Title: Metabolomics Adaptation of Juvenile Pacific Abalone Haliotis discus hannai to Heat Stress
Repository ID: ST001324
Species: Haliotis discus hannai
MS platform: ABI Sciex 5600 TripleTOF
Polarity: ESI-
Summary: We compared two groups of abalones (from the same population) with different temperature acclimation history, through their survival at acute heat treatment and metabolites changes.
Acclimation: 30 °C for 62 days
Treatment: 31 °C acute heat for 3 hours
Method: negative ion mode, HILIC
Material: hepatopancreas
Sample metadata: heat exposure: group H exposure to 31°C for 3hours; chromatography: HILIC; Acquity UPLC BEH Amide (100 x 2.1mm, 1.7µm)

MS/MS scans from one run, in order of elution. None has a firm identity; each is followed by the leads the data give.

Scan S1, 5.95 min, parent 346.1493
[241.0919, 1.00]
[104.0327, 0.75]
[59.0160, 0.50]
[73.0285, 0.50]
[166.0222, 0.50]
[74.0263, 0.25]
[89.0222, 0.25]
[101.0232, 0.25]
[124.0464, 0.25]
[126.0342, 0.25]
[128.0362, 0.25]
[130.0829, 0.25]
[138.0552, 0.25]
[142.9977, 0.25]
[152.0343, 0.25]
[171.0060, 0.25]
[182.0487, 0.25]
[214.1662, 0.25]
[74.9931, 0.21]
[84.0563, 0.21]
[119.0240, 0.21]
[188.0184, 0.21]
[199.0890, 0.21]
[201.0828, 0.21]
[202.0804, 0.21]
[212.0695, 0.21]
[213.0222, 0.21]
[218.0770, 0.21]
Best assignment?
Fragments with one fitting formula: 74.0263 C2H4NO2-, 73.0285 C3H5O2-. Often a marker: 74.0263 (glycinate); isomers are possible. No formula scored well. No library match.

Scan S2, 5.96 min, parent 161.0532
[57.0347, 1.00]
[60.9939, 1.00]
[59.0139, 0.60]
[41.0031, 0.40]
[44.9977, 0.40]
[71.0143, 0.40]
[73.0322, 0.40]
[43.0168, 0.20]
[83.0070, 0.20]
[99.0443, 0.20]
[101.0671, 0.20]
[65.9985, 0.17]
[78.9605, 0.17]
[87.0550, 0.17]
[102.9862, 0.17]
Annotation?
Mass differences fit C2H2O3 to 87.0550, C6H6 to 83.0070. No formula scored well. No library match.

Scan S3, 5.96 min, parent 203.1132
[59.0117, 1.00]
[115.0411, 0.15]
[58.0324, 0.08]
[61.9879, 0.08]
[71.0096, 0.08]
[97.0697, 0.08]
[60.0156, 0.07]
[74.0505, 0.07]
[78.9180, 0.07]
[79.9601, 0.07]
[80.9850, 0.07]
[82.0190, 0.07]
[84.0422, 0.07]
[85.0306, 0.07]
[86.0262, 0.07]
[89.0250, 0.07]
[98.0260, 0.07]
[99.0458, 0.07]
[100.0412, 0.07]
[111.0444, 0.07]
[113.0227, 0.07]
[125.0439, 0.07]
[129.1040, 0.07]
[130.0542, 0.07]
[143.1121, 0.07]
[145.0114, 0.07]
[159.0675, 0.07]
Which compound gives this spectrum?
Fragments with one fitting formula: 85.0306 C4H5O2-. Candidate ion formulas, none certain: C7H15N4O3- (score 0.14, explains 65%). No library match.

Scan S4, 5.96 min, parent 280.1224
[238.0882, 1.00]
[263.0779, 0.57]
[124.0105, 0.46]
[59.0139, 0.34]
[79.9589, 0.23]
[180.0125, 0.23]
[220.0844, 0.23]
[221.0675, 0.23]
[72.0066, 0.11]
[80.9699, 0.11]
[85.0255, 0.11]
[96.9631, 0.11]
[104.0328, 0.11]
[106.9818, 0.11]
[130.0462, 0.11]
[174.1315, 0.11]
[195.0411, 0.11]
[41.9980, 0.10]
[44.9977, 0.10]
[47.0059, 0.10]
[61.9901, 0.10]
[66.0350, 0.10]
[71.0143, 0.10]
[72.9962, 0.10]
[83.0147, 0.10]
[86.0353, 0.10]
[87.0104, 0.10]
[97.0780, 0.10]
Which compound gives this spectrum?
Fragments with one fitting formula: 97.0780 C5H9N2-, 87.0104 C3H3O3-, 83.0147 C4H3O2-, 71.0143 C3H3O2-, 59.0139 C2H3O2-. No formula scored well. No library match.

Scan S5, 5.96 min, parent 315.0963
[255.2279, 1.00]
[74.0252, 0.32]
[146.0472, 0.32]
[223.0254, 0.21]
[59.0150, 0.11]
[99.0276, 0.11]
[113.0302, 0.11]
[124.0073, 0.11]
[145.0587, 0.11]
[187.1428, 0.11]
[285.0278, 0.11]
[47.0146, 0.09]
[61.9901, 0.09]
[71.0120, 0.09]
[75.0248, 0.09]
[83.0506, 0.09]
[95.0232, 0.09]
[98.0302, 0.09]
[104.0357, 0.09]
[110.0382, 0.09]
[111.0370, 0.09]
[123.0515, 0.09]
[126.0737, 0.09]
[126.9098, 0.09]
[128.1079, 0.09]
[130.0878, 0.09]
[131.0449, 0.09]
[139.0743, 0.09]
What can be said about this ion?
Fragments with one fitting formula: 104.0357 C3H6NO3-, 74.0252 C2H4NO2-, 59.0150 C2H3O2-. Often a marker: 74.0252 (glycinate); isomers are possible. No formula scored well. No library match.

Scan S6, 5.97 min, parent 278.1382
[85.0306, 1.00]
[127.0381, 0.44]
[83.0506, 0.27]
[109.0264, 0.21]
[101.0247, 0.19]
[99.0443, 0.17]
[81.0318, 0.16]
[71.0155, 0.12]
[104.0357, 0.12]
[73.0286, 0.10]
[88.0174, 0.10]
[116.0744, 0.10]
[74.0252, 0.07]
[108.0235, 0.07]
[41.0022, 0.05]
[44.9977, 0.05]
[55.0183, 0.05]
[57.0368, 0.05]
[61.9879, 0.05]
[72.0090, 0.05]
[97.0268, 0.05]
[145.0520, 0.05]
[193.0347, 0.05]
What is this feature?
Fragments with one fitting formula: 104.0357 C3H6NO3-, 85.0306 C4H5O2-, 74.0252 C2H4NO2-, 73.0286 C3H5O2-, 71.0155 C3H3O2-. No formula scored well. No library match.

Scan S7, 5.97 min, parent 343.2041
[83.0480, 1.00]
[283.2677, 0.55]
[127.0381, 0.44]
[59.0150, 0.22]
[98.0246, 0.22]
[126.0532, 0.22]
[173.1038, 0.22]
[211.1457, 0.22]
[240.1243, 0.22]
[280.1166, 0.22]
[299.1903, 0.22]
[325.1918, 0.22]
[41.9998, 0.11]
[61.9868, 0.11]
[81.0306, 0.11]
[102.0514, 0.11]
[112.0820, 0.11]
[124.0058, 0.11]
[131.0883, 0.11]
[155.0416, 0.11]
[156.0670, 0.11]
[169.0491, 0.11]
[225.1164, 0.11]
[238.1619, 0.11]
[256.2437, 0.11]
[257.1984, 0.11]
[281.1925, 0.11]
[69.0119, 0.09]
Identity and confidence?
Fragments with one fitting formula: 131.0883 C10H11-, 59.0150 C2H3O2-. No formula scored well. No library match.

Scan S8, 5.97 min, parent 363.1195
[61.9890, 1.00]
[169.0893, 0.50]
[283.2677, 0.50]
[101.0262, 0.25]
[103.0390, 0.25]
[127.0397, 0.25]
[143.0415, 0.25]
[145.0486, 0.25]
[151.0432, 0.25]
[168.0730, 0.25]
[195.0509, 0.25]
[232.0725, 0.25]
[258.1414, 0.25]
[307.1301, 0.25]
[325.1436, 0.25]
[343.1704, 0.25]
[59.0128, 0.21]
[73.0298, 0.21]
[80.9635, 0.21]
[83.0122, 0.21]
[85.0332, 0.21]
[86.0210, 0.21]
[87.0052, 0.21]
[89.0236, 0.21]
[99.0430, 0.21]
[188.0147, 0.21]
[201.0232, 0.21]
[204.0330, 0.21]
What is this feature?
Fragments with one fitting formula: 89.0236 C3H5O3-, 73.0298 C3H5O2-, 59.0128 C2H3O2-. Often a marker: 89.0236 (lactate); isomers are possible. No formula scored well. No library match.

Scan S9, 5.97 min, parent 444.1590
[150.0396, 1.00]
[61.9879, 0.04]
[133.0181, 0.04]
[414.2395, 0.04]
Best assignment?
Candidate ion formulas, none certain: C22H26N3O5S- (score 0.32, explains 77%). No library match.

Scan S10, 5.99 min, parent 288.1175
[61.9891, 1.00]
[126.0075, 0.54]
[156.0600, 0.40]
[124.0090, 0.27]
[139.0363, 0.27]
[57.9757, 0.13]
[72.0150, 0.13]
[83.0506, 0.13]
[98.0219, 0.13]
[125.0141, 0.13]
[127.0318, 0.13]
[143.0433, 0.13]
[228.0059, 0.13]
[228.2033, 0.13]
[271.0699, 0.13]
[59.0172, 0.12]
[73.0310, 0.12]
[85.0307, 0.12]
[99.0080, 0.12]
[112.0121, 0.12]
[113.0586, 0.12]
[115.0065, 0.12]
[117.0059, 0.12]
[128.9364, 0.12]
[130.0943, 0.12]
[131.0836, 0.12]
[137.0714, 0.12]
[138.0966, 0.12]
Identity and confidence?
Fragments with one fitting formula: 85.0307 C4H5O2-, 73.0310 C3H5O2-. No formula scored well. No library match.

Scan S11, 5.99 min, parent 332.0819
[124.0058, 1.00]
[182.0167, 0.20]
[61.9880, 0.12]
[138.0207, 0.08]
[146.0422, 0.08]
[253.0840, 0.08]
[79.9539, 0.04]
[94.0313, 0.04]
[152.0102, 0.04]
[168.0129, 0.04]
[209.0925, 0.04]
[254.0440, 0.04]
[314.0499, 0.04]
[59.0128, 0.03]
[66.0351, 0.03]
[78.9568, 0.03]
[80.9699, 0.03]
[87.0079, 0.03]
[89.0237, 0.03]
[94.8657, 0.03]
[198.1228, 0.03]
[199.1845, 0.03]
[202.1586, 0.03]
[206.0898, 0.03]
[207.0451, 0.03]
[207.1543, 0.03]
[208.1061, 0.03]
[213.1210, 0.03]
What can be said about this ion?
No formula scored well. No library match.

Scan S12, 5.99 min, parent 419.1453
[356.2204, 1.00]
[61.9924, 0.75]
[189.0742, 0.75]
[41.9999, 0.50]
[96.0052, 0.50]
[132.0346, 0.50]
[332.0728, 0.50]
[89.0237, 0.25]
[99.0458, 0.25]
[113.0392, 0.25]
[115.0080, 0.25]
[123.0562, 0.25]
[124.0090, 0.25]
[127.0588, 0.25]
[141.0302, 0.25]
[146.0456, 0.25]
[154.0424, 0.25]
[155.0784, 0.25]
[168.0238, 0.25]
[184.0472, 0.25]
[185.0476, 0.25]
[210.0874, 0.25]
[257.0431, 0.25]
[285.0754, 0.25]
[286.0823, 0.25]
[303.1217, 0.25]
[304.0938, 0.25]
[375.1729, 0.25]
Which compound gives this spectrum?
Fragments with one fitting formula: 141.0302 C5H5N2O3-, 89.0237 C3H5O3-. Often a marker: 89.0237 (lactate); isomers are possible. No formula scored well. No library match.

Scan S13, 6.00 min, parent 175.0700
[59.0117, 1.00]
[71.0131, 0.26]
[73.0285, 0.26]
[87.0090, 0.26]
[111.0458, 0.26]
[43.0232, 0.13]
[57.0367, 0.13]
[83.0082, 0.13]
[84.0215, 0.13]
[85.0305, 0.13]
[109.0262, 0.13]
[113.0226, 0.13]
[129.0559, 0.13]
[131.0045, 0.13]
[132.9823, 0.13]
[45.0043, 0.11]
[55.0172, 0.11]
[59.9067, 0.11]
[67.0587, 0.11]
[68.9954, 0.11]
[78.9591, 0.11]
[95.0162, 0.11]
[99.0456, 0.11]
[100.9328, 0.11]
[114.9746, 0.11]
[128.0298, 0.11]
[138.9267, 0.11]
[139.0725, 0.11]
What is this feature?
Fragments with one fitting formula: 73.0285 C3H5O2-, 71.0131 C3H3O2-. No formula scored well. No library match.

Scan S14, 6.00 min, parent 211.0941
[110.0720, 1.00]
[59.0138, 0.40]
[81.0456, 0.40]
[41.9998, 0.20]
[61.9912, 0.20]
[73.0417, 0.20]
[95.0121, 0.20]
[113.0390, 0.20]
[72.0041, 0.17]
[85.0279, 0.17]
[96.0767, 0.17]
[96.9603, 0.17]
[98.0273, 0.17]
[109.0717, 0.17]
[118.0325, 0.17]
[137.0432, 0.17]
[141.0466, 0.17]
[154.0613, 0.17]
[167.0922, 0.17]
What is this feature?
Fragments with one fitting formula: 73.0417 C2H5N2O-, 59.0138 C2H3O2-. No formula scored well. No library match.

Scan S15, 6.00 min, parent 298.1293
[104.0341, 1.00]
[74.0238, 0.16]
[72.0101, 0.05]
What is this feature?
Fragments with one fitting formula: 74.0238 C2H4NO2-, 72.0101 C2H2NO2-. Often a marker: 74.0238 (glycinate); isomers are possible. No formula scored well. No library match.

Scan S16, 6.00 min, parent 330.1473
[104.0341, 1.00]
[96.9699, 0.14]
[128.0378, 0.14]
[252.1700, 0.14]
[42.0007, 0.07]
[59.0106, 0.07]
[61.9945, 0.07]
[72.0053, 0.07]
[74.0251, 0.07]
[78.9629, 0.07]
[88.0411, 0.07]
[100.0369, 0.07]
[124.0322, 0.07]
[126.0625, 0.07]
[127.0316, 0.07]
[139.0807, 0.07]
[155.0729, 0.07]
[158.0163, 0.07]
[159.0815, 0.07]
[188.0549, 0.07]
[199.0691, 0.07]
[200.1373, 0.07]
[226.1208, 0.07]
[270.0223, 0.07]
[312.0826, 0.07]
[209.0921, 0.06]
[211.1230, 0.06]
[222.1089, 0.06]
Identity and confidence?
Fragments with one fitting formula: 88.0411 C3H6NO2-, 74.0251 C2H4NO2-. No formula scored well. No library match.

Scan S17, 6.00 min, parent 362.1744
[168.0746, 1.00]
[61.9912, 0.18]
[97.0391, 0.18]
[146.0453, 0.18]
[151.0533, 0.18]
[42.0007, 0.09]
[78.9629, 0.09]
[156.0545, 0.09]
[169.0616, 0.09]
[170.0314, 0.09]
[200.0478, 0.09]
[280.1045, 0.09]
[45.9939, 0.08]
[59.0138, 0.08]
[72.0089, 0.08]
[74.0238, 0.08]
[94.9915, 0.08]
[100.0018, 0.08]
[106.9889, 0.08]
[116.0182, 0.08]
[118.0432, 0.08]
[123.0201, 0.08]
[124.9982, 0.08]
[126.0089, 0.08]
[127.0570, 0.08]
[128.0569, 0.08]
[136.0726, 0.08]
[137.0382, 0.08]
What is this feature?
Fragments with one fitting formula: 127.0570 C10H7-, 74.0238 C2H4NO2-, 72.0089 C2H2NO2-, 59.0138 C2H3O2-. No formula scored well. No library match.

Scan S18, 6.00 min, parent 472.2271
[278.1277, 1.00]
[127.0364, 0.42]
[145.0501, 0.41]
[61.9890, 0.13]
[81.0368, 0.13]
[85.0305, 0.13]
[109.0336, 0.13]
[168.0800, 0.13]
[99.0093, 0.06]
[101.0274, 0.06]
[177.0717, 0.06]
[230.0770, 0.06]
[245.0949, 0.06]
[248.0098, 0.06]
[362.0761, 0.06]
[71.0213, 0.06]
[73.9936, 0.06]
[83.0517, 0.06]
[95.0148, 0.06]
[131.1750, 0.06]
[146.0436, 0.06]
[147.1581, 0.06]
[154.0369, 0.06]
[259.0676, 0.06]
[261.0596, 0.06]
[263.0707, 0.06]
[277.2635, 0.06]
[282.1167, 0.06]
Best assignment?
Fragments with one fitting formula: 95.0148 C5H3O2-, 85.0305 C4H5O2-, 81.0368 C5H5O-. No formula scored well. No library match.

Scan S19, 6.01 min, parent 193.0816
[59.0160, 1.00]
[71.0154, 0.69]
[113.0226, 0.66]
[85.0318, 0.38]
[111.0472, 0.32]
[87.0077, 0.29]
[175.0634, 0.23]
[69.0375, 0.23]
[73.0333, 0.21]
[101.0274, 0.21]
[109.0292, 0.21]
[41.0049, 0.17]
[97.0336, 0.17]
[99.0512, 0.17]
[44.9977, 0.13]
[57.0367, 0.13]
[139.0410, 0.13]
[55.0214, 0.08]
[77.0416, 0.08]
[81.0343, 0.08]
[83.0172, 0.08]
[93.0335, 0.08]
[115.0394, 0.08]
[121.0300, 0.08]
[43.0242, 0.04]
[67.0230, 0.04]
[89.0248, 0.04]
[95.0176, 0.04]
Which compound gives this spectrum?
No formula scored well. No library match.
